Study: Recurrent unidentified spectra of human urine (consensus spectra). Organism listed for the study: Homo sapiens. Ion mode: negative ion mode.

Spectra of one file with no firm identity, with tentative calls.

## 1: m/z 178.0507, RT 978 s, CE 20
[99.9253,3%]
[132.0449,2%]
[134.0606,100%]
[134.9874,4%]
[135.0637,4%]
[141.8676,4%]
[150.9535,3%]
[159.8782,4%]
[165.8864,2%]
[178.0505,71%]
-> Neutral losses: CO2 to 134.0606. Formula candidates: C9H8NO3- 0.95.

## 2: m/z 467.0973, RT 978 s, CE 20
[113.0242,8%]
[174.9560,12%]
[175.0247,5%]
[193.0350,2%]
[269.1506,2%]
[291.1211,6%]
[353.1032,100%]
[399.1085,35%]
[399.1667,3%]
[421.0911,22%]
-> Neutral losses: CH2O2 to 421.0911. By mass alone: 113.0242 C5H5O3-.

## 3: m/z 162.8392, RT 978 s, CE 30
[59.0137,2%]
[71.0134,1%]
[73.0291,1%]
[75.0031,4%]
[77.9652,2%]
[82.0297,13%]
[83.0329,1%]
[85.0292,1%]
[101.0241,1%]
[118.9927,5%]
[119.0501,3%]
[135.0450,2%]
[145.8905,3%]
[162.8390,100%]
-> Not annotated.

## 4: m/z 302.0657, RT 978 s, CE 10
[166.9242,3%]
[234.0773,100%] C12H12NO4-
[234.9116,2%]
[302.0646,54%] precursor
-> Likely formula C12H13NO4 ([M-H+HCOONa]-, ion C13H13NNaO6-). Another ion of the same compound would help confirm this.

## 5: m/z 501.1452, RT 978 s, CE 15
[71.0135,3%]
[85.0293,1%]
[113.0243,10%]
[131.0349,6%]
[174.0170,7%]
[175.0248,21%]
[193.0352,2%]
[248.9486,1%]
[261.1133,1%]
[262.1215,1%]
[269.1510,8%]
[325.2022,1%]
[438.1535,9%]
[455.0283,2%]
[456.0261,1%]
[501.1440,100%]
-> By mass alone: 113.0243 C5H5O3-, 71.0135 C3H3O2-. Possible markers: 113.0243 (hexuronic acid or hexose fragment).

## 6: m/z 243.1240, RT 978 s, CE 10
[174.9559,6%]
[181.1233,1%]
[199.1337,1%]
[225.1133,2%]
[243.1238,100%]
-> Likely formula C12H20O5 ([M-H]-, ion C12H19O5-).

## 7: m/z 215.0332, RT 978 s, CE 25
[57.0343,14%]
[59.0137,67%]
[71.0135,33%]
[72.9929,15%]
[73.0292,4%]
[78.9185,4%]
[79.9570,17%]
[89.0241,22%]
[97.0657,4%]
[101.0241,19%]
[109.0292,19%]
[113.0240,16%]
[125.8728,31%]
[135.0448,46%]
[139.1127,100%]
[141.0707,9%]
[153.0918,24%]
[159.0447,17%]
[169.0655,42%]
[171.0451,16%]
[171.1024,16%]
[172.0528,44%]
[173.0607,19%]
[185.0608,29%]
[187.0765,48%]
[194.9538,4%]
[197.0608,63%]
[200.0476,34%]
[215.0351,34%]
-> By mass alone: 113.0240 C5H5O3-, 101.0241 C4H5O3-, 89.0241 C3H5O3-, 72.9929 C2HO3-, 71.0135 C3H3O2-, 59.0137 C2H3O2-, 57.0343 C3H5O-. Possible markers: 113.0240 (hexuronic acid or hexose fragment), 89.0241 (lactate).

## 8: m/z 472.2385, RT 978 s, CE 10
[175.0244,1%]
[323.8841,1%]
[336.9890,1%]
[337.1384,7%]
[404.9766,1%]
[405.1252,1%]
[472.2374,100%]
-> Formula candidates: C19H38NO12- 0.12.

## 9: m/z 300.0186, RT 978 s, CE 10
[176.0713,1%] C10H10NO2-
[220.0613,1%] C11H10NO4-
[256.0283,1%] C10H10NO5S-
[300.0183,100%] precursor
-> Likely formula C11H11NO7S ([M-H]-, ion C11H10NO7S-).
Structure candidates for C11H11NO7S [M-H]-, most likely first: 2-[[(E)-3-(3-sulfooxyphenyl)prop-2-enoyl]amino]acetic acid, O=C(O)CNC(=O)C=Cc1cccc(OS(=O)(=O)O)c1: 0.15; none of these: 0.85

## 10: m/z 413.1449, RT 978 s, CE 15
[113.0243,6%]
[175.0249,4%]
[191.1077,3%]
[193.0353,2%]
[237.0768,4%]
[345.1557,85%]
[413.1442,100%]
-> Formula candidates: C19H25O10- 0.69. If C19H25O10-: assigned ions: 237.0768 C12H13O5-, 175.0249 C6H7O6-, 113.0243 C5H5O3-.

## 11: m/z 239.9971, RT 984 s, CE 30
[160.0399,100%] C9H6NO2-
[161.0239,2%]
[161.0432,8%]
[167.9178,2%]
-> Likely formula C9H7NO5S ([M-H]-, ion C9H6NO5S-).

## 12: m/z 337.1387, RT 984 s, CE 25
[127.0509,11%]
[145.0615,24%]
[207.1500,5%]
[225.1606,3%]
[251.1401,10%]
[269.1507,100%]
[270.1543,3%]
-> By mass alone: 145.0615 C5H9N2O3-, 127.0509 C5H7N2O2-. Formula candidates: C16H21N2O6- 0.16.

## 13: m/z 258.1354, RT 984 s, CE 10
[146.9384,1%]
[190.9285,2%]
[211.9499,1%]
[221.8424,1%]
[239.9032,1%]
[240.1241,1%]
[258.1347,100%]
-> Composition C12H20NO5-; not identified further. A better scan would help confirm this.

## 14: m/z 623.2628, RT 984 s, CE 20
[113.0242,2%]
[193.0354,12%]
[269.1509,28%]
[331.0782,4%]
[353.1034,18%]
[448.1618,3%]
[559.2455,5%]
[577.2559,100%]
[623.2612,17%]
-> Neutral losses: CH2O2 to 577.2559. Formula candidates: C33H39N2O10- 0.18.

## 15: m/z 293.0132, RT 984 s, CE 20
[213.0557,100%] C13H9O3-
[293.0127,21%] precursor
-> Likely formula C13H10O6S ([M-H]-, ion C13H9O6S-).

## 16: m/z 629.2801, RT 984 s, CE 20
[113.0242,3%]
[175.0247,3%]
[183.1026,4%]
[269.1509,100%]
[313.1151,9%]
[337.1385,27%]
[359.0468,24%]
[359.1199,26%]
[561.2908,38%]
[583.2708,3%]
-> Formula candidates: C25H45N2O16- 0.46.
